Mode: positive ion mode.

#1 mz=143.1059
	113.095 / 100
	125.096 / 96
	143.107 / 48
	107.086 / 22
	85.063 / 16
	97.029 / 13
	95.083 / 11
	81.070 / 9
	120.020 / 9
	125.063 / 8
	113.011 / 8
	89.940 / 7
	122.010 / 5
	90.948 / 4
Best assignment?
C8H15O2+; most likely C8H14O2 as [M+H]+. No structure assigned. A better scan would help confirm this. Retention time: 1.7 min.
Peak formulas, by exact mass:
  143.107 = C8H15O2+ (precursor)
  125.096 = C8H13O+ loss of H2O
  113.095 = C7H13O+ loss of CH2O
  107.086 = C8H11+ loss of 2 H2O
  85.063 = C5H9O+ loss of C3H6O
  81.070 = C6H9+ loss of C2H6O2
Candidates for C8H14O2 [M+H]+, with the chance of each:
  11% CCCC1CCCC(=O)O1
  5% (4-methyl-7-oxabicyclo[2.2.1]heptan-1-yl)methanol, CC12CCC(CO)(CC1)O2
  3% 2-oxabicyclo[3.3.1]nonan-5-ol, OC12CCCC(C1)OCC2
  81% something else

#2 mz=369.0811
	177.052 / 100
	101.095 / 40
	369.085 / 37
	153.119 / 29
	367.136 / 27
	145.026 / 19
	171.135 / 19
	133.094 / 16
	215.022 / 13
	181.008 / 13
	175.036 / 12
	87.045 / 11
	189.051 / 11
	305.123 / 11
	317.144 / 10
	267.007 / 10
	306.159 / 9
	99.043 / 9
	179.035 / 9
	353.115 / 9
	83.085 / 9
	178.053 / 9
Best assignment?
Best ion formula, uncertain: C16H17O10+. A better scan would help confirm this. Retention time: 1.6 min.

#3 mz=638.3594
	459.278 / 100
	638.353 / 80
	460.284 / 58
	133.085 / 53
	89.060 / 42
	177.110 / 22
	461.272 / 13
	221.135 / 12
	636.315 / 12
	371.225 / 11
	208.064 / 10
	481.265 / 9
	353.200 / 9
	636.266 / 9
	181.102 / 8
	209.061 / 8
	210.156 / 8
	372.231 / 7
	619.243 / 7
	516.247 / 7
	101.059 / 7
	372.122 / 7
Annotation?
C26H56NO16+; most likely C26H52O16 as [M+NH4]+. No structure assigned. Class: Organooxygen compounds. A better scan would help confirm this. Retention time: 1.9 min.
Peak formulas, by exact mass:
  638.353 = C26H56NO16+ (precursor)
  461.272 = C23H41O9+ loss of C3H15NO7
  459.278 = C20H43O11+ loss of C6H13NO5
  371.225 = C16H35O9+
  221.135 = C10H21O5+
  209.061 = C14H9O2+
  181.102 = C14H13+
  177.110 = C8H17O4+
  133.085 = C6H13O3+
  101.059 = C5H9O2+
  89.060 = C4H9O2+
Candidates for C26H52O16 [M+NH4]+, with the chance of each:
  19% OCCOCCOCCOCCOCCOCCOCCOCCOCCOCCOC1OC(CO)C(O)C(O)C1O (in silico)
  81% something else

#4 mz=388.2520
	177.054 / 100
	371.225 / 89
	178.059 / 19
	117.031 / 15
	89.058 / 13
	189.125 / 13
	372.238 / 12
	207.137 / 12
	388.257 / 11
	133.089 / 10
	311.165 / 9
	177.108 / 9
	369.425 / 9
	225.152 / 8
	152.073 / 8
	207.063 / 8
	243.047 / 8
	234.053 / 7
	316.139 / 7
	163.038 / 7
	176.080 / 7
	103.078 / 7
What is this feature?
[M+NH4]+ of C16H34O9, probably Octaethylene glycol, OCCOCCOCCOCCOCCOCCOCCOCCO. Class: Organooxygen compounds. A better scan would help confirm this. Retention time: 1.7 min.
Peak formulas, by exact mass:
  388.257 = C16H38NO9+ (precursor)
  371.225 = C16H35O9+ loss of NH3
  207.137 = C13H19O2+ loss of C3H19NO7
  189.125 = C13H17O+ loss of C3H21NO8
  177.054 = C10H9O3+
  163.038 = C9H7O3+
  89.058 = C4H9O2+ (piece *CCOCCO)
Candidates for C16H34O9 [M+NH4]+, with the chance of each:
  84% Octaethylene glycol, OCCOCCOCCOCCOCCOCCOCCOCCO
  16% something else

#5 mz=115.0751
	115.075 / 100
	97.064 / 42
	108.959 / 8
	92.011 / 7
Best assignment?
C6H11O2+; most likely C6H10O2 as [M+H]+. No structure assigned. Retention time: 1.7 min.
Peak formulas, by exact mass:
  115.075 = C6H11O2+ (precursor)
  97.064 = C6H9O+ loss of H2O
Candidates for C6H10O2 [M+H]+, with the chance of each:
  30% Gamma-Caprolactone, CCC1CCC(=O)O1
  70% something else

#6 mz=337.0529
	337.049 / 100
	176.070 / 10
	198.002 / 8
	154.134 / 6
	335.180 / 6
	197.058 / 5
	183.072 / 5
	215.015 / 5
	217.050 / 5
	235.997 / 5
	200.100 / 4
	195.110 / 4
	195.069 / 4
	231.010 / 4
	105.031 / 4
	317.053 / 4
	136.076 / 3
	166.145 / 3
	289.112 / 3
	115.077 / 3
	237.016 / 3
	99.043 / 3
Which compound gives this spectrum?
The ion is C13H14NaO9+. Another ion of the same compound would help confirm this. Retention time: 1.6 min.

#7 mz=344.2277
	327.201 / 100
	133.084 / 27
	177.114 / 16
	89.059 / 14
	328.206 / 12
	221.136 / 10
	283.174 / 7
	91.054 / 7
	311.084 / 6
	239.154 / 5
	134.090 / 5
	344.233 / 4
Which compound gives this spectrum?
[M+NH4]+ of C14H30O8, probably heptaethylene glycol, OCCOCCOCCOCCOCCOCCOCCO. Class: Organooxygen compounds. A better scan would help confirm this. Retention time: 1.6 min.
Peak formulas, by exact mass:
  327.201 = C14H31O8+ loss of NH3
  283.174 = C12H27O7+ (piece *OCCOCCOCCOCCOCCOCCO)
  91.054 = C7H7+
  89.059 = C4H9O2+ (piece *CCOCCO)
Candidates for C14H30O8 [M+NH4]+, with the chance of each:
  89% heptaethylene glycol, OCCOCCOCCOCCOCCOCCOCCO
  11% something else

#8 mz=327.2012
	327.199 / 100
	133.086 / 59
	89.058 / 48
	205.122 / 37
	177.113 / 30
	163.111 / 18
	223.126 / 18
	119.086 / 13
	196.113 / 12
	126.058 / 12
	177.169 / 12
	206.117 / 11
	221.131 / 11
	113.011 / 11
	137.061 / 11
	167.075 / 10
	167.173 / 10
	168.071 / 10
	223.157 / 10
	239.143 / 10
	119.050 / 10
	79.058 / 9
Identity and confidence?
Tentatively heptaethylene glycol, OCCOCCOCCOCCOCCOCCOCCO (C14H30O8, [M+H]+). Retention time: 1.6 min.

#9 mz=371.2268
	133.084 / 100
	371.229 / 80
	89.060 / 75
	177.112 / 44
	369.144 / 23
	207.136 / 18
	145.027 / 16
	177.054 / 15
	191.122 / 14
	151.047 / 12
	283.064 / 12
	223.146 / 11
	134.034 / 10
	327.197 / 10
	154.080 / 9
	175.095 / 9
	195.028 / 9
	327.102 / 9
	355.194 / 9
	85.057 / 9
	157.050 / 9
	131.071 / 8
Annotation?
The ion is C16H35O9+. A better scan would help confirm this. Retention time: 1.8 min.
Peak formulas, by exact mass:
  371.229 = C16H35O9+ (precursor)
  355.194 = C15H31O9+ loss of CH4
  327.197 = C14H31O8+ loss of C2H4O
  207.136 = C13H19O2+ loss of C3H16O7
  177.112 = C8H17O4+ loss of C8H18O5
  177.054 = C10H9O3+ loss of C6H26O6
  175.095 = C8H15O4+ loss of C8H20O5
  157.050 = C7H9O4+
  145.027 = C9H5O2+
  133.084 = C6H13O3+
  89.060 = C4H9O2+

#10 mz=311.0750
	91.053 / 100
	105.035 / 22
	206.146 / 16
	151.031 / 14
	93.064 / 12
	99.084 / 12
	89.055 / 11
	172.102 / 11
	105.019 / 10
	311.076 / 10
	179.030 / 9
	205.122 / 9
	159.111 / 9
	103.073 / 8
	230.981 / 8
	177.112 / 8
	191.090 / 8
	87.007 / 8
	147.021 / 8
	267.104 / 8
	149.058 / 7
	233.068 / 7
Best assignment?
C14H15O8+; most likely C14H14O8 as [M+H]+. No structure assigned. A better scan would help confirm this. Retention time: 1.6 min.
Peak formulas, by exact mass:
  311.076 = C14H15O8+ (precursor)
  149.058 = C9H9O2+ loss of C5H6O6
  105.019 = C3H5O4+
  91.053 = C7H7+
  87.007 = C3H3O3+

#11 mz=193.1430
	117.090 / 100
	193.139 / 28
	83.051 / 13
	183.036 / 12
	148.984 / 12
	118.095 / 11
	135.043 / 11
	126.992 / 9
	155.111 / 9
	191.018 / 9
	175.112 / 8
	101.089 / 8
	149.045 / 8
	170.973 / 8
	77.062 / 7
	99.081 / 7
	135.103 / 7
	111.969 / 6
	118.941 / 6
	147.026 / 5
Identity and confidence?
C9H21O4+; most likely C9H20O4 as [M+H]+. No structure assigned. Class: Organooxygen compounds. A better scan would help confirm this. Retention time: 1.7 min.
Peak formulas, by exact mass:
  117.090 = C6H13O2+ loss of C3H8O2
  99.081 = C6H11O+ loss of C3H10O3

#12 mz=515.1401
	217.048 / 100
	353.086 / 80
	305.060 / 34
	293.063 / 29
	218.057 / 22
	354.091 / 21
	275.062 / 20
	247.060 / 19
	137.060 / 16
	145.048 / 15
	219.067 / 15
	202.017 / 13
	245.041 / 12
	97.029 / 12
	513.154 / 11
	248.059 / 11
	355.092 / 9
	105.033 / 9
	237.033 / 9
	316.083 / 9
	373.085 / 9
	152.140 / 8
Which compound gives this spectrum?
The ion is C22H27O14+. A better scan would help confirm this. Retention time: 1.9 min.
Peak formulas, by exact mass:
  353.086 = C16H17O9+ loss of C6H10O5
  293.063 = C14H13O7+
  275.062 = C7H15O11+
  247.060 = C13H11O5+
  245.041 = C13H9O5+
  217.048 = C12H9O4+
  145.048 = C6H9O4+
  137.060 = C8H9O2+
  105.033 = C7H5O+
  97.029 = C5H5O2+

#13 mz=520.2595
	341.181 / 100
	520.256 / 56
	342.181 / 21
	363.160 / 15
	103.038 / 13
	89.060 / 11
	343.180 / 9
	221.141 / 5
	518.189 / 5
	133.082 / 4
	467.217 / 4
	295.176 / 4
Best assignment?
Best ion formula, uncertain: C20H42NO14+. Retention time: 1.6 min.
Peak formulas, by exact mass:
  520.256 = C20H42NO14+ (precursor)
  341.181 = C14H29O9+ loss of C6H13NO5
  295.176 = C13H27O7+
  103.038 = C4H7O3+
  89.060 = C4H9O2+
Candidates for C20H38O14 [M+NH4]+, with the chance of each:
  16% O=C(O)COCCOCCOCCOCCOCCOCCOC1OC(CO)C(O)C(O)C1O (in silico)
  84% something else

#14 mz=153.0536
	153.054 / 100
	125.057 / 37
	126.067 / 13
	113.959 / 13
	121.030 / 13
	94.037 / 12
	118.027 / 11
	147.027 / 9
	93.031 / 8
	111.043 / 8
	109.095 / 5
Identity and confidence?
Best ion formula, uncertain: C8H9O3+. Retention time: 1.9 min.

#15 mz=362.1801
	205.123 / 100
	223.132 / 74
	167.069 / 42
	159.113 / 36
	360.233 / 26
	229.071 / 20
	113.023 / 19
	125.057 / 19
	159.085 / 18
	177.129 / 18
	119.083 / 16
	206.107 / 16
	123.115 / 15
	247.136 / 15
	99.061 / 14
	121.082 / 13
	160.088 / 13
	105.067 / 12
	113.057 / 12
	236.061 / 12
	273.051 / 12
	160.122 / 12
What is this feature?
The ion is C16H28NO8+. A better scan would help confirm this. Retention time: 1.8 min.

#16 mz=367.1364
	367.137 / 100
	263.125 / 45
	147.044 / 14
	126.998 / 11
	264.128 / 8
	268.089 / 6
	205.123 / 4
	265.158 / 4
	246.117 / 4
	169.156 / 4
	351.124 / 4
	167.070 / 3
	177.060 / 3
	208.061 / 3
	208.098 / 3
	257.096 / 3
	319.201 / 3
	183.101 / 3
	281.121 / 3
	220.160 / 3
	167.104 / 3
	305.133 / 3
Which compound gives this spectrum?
Best ion formula, uncertain: C16H24NaO8+. A better scan would help confirm this. Retention time: 1.8 min.
Peak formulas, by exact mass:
  367.137 = C16H24NaO8+ (precursor)
  305.133 = C15H22NaO5+ loss of CH2O3
  281.121 = C11H21O8+ loss of C5H3Na
  257.096 = C10H18NaO6+ loss of C6H6O2
  205.123 = C13H17O2+ loss of C3H7NaO6
  183.101 = C10H15O3+ loss of C6H9NaO5
  167.104 = C8H16NaO2+
  167.070 = C9H11O3+
  147.044 = C9H7O2+
  126.998 = C3H4NaO4+

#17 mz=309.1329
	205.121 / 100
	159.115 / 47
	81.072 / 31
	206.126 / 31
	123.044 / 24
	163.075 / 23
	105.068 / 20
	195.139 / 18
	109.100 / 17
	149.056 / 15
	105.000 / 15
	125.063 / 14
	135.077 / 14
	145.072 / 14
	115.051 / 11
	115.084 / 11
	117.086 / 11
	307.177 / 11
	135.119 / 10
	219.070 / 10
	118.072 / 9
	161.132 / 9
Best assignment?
Best ion formula, uncertain: C16H21O6+. Some main peaks are unassigned, so the spectrum may be mixed. Retention time: 1.8 min.

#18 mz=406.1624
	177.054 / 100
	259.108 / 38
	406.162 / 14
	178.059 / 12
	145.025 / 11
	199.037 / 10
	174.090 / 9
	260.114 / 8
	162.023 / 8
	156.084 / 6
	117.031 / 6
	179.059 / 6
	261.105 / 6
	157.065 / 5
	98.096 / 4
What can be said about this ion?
The ion is C24H24NO5+. A better scan would help confirm this. Retention time: 1.5 min.
Peak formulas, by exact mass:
  406.162 = C24H24NO5+ (precursor)
  199.037 = C12H7O3+
  177.054 = C10H9O3+
  174.090 = C11H12NO+
  157.065 = C11H9O+
  98.096 = C6H12N+

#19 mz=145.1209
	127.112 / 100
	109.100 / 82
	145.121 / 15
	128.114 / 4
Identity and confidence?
Best ion formula, uncertain: C8H17O2+. A better scan would help confirm this. Retention time: 1.9 min.
Peak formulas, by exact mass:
  145.121 = C8H17O2+ (precursor)
  127.112 = C8H15O+ loss of H2O
  109.100 = C8H13+ loss of 2 H2O

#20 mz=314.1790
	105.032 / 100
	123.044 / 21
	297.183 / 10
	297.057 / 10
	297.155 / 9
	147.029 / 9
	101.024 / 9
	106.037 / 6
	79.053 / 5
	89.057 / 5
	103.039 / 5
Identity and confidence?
Candidate ion formulas, none certain: C12H28NO8+ (score 0.36, explains 60%). Retention time: 1.5 min.

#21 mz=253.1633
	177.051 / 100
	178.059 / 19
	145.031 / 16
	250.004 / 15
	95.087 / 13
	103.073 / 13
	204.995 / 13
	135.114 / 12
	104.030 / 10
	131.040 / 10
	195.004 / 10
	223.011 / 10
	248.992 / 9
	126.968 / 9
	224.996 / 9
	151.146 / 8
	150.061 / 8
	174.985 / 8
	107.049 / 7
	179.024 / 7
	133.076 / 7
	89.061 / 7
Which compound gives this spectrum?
Small ions: 95.087 C7H11+, 89.061 C4H9O2+. Retention time: 1.7 min.

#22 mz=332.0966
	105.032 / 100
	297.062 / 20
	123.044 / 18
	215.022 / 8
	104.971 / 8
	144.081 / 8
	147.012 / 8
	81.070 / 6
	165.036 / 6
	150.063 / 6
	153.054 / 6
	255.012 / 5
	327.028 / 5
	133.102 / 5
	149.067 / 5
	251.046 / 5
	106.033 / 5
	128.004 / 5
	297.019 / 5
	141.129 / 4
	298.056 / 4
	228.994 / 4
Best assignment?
C13H18NO9+; most likely C13H14O9 as [M+NH4]+. No structure assigned. A better scan would help confirm this. Retention time: 1.5 min.
Peak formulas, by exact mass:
  298.056 = C12H12NO8+ loss of CH6O
  255.012 = C10H7O8+ loss of C3H11NO
  153.054 = C8H9O3+ loss of C5H9NO6
  133.102 = C10H13+ loss of C3H5NO9
  123.044 = C7H7O2+
  105.032 = C7H5O+
  81.070 = C6H9+
Candidates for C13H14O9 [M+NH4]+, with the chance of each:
  45% 2-benzoyloxy-3,4,5-trihydroxyhexanedioic acid, O=C(OC(C(=O)O)C(O)C(O)C(O)C(=O)O)c1ccccc1
  4% O=C(OC(C(O)C(=O)O)C(O)C(O)C(=O)O)c1ccccc1 (in silico)
  51% something else

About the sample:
Organism: Citrus sinensis
MS platform: maXis 4G
Material: leaf
Extract: ethanol (100%)
Data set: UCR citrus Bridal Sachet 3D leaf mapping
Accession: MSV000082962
